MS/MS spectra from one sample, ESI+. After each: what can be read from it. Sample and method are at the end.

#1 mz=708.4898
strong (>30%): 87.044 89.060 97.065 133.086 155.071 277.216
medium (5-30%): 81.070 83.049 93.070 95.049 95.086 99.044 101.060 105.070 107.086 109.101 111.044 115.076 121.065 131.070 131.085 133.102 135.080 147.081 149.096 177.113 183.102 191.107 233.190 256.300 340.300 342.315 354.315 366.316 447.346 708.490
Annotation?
The ion is C36H70NO12+. This scan alone may not settle the call. Retention time: 10.4 min.

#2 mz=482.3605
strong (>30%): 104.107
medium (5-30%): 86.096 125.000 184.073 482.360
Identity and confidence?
Probably LPC O-16:0, C24H52NO6P, as [M+H]+. Retention time: 10.4 min.

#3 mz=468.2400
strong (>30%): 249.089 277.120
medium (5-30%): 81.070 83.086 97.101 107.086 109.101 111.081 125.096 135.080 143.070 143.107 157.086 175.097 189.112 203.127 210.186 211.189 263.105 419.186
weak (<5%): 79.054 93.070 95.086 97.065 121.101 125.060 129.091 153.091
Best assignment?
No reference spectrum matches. No formula scored well. By mass alone: 143.070 C7H11O3+, 125.096 C8H13O+, 111.081 C7H11O+. Retention time: 10.4 min.

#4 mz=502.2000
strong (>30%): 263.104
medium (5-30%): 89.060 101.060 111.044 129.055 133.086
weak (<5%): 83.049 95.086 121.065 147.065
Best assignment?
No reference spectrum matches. Tentative formulas, best first: C26H33NO7P+, score 0.14. By mass alone: 129.055 C6H9O3+, 111.044 C6H7O2+, 101.060 C5H9O2+. Retention time: 10.4 min.

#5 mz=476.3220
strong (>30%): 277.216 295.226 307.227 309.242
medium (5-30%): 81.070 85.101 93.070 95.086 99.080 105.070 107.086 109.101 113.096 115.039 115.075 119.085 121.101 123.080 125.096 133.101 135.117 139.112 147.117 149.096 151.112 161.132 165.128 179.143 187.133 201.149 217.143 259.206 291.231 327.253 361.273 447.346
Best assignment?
Likely formula C24H42O8 ([M+NH4]+, ion C24H46NO8+). This scan alone may not settle the call. Retention time: 10.4 min.

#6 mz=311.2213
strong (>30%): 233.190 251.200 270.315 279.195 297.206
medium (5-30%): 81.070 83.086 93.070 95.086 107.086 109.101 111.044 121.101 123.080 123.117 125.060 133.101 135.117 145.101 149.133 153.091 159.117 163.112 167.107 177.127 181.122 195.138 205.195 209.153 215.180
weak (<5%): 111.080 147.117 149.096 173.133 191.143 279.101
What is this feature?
Likely formula C18H30O4 ([M+H]+, ion C18H31O4+). Retention time: 10.5 min.

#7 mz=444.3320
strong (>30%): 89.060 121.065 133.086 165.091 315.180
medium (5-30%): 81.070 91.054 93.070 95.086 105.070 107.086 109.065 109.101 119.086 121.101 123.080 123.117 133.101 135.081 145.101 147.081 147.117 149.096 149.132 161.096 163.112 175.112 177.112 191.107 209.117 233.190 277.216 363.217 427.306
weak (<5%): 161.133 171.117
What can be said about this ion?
Tentatively CC(C)(C)CC(C)(C)c1ccc(OCCOCCOCCOCCOCCO)cc1 (C24H42O6, [M+NH4]+). Retention time: 10.5 min.
Possible structures for C24H42O6 [M+NH4]+ (probability): CC(C)(C)CC(C)(C)c1ccc(OCCOCCOCCOCCOCCO)cc1 (0.55) | something else (0.45)

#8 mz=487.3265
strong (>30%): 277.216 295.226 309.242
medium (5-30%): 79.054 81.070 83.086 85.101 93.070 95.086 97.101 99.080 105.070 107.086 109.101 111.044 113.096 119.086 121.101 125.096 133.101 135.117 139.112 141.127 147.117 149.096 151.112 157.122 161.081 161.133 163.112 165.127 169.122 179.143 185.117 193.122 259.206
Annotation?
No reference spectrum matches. Tentative formulas, best first: C26H47O8+, score 0.86. If right, neutral C26H46O8, [M+H]+. By mass alone: 121.101 C9H13+, 113.096 C7H13O+, 95.086 C7H11+. Retention time: 10.5 min.

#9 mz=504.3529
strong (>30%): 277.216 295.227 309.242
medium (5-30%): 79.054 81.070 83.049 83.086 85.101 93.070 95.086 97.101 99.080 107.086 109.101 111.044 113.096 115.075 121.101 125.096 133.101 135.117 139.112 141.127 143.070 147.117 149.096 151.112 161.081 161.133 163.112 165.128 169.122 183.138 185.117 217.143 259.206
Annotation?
Likely formula C26H46O8 ([M+NH4]+, ion C26H50NO8+). Retention time: 10.6 min.

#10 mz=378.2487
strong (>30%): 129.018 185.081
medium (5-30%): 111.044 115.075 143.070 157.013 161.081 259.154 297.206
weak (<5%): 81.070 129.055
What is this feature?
Tentatively Tributyl citrate, CCCCOC(=O)CC(O)(CC(=O)OCCCC)C(=O)OCCCC (C18H32O7, [M+NH4]+). Likely class: Carboxylic acids and derivatives. Retention time: 10.6 min.
Possible structures for C18H32O7 [M+NH4]+ (probability): Tributyl citrate, CCCCOC(=O)CC(O)(CC(=O)OCCCC)C(=O)OCCCC (0.59) | tris(2-methylpropyl) 2-hydroxypropane-1,2,3-tricarboxylate, CC(C)COC(=O)CC(O)(CC(=O)OCC(C)C)C(=O)OCC(C)C (0.10) | CCCCOC(=O)CC(O)(CC(=O)OCC(C)C)C(=O)OCC(C)C (0.04) | something else (0.27)

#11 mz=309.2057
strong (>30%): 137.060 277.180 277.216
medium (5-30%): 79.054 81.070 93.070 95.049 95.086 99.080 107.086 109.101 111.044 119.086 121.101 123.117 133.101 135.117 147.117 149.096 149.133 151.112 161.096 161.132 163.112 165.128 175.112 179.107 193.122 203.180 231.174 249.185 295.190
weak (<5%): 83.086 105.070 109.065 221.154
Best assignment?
Likely formula C18H28O4 ([M+H]+, ion C18H29O4+). Retention time: 10.6 min.

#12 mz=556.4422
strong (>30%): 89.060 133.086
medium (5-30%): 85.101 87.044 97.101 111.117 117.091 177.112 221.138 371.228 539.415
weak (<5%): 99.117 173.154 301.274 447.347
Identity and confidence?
[M+NH4]+ of C28H58O9; a weak lead is Octaethylene glycol monododecyl ether, CCCCCCCCCCCCOCCOCCOCCOCCOCCOCCOCCOCCO or something close to it. Likely class: Organooxygen compounds. Retention time: 10.6 min.
Possible structures for C28H58O9 [M+NH4]+ (probability): Octaethylene glycol monododecyl ether, CCCCCCCCCCCCOCCOCCOCCOCCOCCOCCOCCOCCO (0.58) | something else (0.42)

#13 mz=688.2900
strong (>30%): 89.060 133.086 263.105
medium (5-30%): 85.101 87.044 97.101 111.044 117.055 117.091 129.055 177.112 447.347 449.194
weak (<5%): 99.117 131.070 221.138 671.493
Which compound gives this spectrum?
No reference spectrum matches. No formula scored well. By mass alone: 133.086 C6H13O3+, 89.060 C4H9O2+, 85.101 C6H13+. Retention time: 10.6 min.

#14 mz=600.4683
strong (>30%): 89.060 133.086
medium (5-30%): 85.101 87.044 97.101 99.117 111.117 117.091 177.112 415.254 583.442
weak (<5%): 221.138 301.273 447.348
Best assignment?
[M+NH4]+ of C30H62O10; a weak lead is CCCCCCCCCCOCC(C)OCC(C)OCCOCCOCCOCCOCCOCCOCCO or something close to it. Likely class: Organooxygen compounds. Retention time: 10.6 min.
Possible structures for C30H62O10 [M+NH4]+ (probability): CCCCCCCCCCOCC(C)OCC(C)OCCOCCOCCOCCOCCOCCOCCO (0.50) | Polidocanol, CCCCCCCCCCCCOCCOCCOCCOCCOCCOCCOCCOCCOCCO (0.03) | something else (0.47)

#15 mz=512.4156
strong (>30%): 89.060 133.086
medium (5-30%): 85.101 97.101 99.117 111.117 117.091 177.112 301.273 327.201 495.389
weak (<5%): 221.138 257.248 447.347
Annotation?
[M+NH4]+ of C26H54O8; probably Dodecylheptaglycol, CCCCCCCCCCCCOCCOCCOCCOCCOCCOCCOCCO or a near isomer. Likely class: Organooxygen compounds. Retention time: 10.6 min.
Possible structures for C26H54O8 [M+NH4]+ (probability): Dodecylheptaglycol, CCCCCCCCCCCCOCCOCCOCCOCCOCCOCCOCCO (0.70) | something else (0.30)

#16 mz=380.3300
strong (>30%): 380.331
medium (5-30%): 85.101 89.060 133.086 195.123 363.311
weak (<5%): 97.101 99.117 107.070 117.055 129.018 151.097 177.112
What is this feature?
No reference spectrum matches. No formula scored well. By mass alone: 133.086 C6H13O3+, 89.060 C4H9O2+, 85.101 C6H13+. Retention time: 10.6 min.

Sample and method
Source given for the study: environmental samples
Instrument: Q Exactive
Setting: coral reef, Moorea
Extract: solid-phase extraction (PPL)
Material: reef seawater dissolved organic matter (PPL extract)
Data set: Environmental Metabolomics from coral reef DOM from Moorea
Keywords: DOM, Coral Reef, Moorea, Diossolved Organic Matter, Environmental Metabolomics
